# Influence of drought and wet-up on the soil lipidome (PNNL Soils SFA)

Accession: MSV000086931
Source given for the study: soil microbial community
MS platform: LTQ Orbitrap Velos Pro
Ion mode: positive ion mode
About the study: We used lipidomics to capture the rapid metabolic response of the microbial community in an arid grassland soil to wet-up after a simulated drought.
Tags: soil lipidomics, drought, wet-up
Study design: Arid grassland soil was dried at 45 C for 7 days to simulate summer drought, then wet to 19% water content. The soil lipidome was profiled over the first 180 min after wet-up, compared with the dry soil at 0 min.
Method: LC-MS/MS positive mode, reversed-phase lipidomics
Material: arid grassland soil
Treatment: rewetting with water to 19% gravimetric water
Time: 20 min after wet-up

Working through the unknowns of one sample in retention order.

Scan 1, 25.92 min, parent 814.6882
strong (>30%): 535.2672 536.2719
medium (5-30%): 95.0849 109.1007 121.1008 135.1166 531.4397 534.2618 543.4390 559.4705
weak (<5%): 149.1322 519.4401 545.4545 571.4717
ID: Ion formula probably C51H92NO6+. Some main peaks are unassigned, so the spectrum may be mixed.

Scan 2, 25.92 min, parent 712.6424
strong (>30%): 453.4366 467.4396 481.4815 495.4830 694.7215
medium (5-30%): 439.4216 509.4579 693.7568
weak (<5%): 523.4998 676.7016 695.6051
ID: Composition C43H86NO6+; not identified further. This scan alone may not settle the call.

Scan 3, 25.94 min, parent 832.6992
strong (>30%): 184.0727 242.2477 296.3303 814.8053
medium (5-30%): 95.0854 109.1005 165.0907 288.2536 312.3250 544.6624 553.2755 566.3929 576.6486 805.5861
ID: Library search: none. No confident formula. Fragments with one fitting formula: 109.1005 C8H13+, 95.0854 C7H11+.

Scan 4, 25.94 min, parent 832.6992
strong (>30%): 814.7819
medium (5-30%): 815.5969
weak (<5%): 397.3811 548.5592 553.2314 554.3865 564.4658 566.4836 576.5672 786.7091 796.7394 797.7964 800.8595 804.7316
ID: Ion formula probably C51H94NO7+. Another ion of the same compound would help confirm this.

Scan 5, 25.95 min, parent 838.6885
strong (>30%): 573.5484 [C38H71NO2+•] 820.8381 821.7435
medium (5-30%): 519.4990 539.4963 543.5214 565.5063 569.5799 571.5599 575.5585 594.6763 803.7800
weak (<5%): 541.5823 567.5342
ID: Ion formula probably C53H92NO6+. This scan alone may not settle the call. Estimated probability 0.72.

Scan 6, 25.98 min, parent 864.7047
strong (>30%): 599.5609 [C37H75O5+] 847.7799
medium (5-30%): 545.5057 [C40H65+] 565.4918 567.6042 [C38H79O2+] 569.5366 601.5409 829.7027 846.9852
weak (<5%): 231.1543 339.3125 571.5378 597.5753
ID: Ion formula probably C55H94NO6+.

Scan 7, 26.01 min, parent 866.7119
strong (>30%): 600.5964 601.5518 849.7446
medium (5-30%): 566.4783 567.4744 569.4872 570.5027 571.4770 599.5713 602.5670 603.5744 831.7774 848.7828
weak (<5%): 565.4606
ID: Ion formula probably C55H94NO6+. What was isolated is the M+2 isotope of that ion.

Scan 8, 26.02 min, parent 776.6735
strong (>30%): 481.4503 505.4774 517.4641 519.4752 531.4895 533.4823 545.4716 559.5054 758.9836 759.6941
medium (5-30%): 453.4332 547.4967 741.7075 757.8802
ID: Ion formula probably C48H90NO6+.

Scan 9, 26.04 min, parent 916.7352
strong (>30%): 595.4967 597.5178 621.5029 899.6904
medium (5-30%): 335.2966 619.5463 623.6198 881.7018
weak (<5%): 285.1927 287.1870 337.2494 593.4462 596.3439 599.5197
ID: Ion formula probably C59H98NO6+. Some main peaks are unassigned, so the spectrum may be mixed.

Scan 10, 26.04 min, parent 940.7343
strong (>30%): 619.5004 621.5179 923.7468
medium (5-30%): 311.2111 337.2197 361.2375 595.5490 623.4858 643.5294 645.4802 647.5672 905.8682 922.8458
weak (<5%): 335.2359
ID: Ion formula probably C61H98NO6+.

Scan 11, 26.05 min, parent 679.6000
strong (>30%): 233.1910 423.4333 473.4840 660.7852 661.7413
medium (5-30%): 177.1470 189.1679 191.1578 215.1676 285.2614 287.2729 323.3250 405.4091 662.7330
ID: Ion formula probably C46H79O3+. This scan alone may not settle the call.

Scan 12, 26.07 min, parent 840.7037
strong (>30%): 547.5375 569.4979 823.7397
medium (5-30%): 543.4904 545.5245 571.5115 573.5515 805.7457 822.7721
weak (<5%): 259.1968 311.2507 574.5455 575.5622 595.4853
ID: Ion formula probably C53H94NO6+.

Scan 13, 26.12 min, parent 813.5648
strong (>30%): 534.2618 [C33H34N4O3+•] 535.2690 [C33H35N4O3+] 813.5647 [precursor]
ID: C53H73N4O3+; most likely C53H72N4O3 as [M+H]+. No structure assigned. Class: Tetrapyrroles and derivatives. Estimated probability 0.83.
Chance of each structure for C53H72N4O3 [M+H]+: C=CC1=C(C)C2=NC1=CC1=NC(=CC3=C(C)C4=C(O)CC(=C5NC(=C2)C(C)C5CCC(=O)OCC=C(C)CCCC(C)CCCC(C)CCCC(C)C)C4=N3)C(CC)=C1C, p=0.45; none of these, p=0.55

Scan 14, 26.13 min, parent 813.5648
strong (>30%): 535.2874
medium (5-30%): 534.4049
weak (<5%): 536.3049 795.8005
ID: Ion formula probably C53H73N4O3+. This scan alone may not settle the call.

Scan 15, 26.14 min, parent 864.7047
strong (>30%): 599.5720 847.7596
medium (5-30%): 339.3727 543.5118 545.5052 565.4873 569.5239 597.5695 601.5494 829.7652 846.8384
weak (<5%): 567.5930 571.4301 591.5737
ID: Ion formula probably C55H94NO6+.

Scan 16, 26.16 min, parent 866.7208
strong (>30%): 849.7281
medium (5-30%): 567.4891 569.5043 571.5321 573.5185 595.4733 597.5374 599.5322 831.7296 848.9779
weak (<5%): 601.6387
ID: Ion formula probably C55H96NO6+. This scan alone may not settle the call.

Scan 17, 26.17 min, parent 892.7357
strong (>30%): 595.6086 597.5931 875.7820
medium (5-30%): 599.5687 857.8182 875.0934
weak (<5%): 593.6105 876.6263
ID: Ion formula probably C57H98NO6+. Some main peaks are unassigned, so the spectrum may be mixed.

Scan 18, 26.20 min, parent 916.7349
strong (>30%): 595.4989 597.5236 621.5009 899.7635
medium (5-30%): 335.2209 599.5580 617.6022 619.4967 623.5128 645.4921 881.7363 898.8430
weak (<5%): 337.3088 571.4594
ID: Ion formula probably C59H98NO6+.

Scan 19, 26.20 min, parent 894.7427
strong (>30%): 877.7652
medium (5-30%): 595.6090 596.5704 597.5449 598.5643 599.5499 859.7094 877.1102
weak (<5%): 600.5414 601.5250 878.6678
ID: Ion formula probably C57H98NO6+. What was isolated is the M+2 isotope of that ion.

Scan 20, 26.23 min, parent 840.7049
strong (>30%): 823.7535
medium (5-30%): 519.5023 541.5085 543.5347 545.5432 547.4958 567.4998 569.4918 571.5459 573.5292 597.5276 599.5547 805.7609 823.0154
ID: Ion formula probably C53H94NO6+.

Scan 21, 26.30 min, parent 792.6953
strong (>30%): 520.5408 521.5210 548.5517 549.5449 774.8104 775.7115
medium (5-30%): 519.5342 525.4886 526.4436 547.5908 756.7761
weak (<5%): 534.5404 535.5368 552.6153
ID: Composition C49H92NO6+; not identified further. What was isolated is the M+2 isotope of that ion.

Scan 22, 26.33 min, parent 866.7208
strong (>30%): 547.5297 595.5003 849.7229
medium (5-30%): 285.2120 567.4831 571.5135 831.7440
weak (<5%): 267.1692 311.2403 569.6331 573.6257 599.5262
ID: Ion formula probably C55H96NO6+. This scan alone may not settle the call. Estimated probability 0.87.

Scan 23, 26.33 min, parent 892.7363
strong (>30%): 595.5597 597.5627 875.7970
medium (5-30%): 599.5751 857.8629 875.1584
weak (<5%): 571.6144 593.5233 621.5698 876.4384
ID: Ion formula probably C57H98NO6+. This scan alone may not settle the call. Some main peaks are unassigned, so the spectrum may be mixed.

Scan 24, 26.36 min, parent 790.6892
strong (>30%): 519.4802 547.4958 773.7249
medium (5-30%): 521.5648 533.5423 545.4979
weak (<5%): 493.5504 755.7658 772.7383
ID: Composition C49H92NO6+; not identified further. This scan alone may not settle the call.

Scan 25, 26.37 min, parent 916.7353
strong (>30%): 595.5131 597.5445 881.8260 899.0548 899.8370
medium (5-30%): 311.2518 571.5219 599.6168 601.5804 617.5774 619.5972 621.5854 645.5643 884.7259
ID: Ion formula probably C59H98NO6+.

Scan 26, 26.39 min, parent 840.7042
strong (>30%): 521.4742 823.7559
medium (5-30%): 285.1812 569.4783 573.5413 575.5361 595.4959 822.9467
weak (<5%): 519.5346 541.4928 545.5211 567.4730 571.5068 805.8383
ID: Ion formula probably C53H94NO6+.

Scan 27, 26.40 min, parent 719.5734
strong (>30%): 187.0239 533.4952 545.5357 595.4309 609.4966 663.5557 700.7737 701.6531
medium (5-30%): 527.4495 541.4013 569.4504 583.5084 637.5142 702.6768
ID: Composition C51H75O2+; not identified further. This scan alone may not settle the call. Some main peaks are unassigned, so the spectrum may be mixed.

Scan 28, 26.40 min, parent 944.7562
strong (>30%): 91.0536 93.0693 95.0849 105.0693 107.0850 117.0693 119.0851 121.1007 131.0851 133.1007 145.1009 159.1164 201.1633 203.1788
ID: Ion formula probably C61H100NO6+.

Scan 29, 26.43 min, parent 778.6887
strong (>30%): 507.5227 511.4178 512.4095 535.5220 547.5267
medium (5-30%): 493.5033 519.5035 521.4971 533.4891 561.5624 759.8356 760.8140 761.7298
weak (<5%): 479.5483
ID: Ion formula probably C48H92NO6+.
